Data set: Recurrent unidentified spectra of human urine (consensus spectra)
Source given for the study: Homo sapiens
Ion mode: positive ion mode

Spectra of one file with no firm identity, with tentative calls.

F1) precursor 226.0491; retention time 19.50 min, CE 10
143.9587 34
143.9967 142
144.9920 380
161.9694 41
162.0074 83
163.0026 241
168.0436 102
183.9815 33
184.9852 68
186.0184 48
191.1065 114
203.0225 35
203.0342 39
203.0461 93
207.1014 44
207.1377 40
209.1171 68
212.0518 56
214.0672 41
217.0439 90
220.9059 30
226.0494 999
Formula: undetermined. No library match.

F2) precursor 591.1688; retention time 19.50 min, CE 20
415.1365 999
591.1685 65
Likely formula C26H32O14 ([M+Na]+, ion C26H32NaO14+).
Peaks: 415.1365 C20H24NaO8+ | 591.1685 C26H32NaO14+ (precursor)

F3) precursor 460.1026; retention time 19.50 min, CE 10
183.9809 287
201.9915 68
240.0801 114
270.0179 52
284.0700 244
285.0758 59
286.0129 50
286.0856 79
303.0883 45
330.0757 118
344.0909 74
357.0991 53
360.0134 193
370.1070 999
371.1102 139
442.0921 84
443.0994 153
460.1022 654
Precursor loses C6H8O6 to 284.0700. Formula candidates: C17H22N3O10S+ (score 0.87, explains 100%). If right, neutral C17H21N3O10S, [M+H]+. If C17H22N3O10S+: fragments: 442.0921 C17H20N3O9S+, 370.1070 C15H20N3O6S+, 360.0134 C11H10N3O9S+, 344.0909 C13H18N3O6S+, 330.0757 C12H16N3O6S+, 286.0856 C11H16N3O4S+, 286.0129 C9H8N3O6S+, 284.0700 C11H14N3O4S+, 270.0179 C9H8N3O5S+, 240.0801 C10H14N3O2S+, 201.9915 C5H4N3O4S+. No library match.
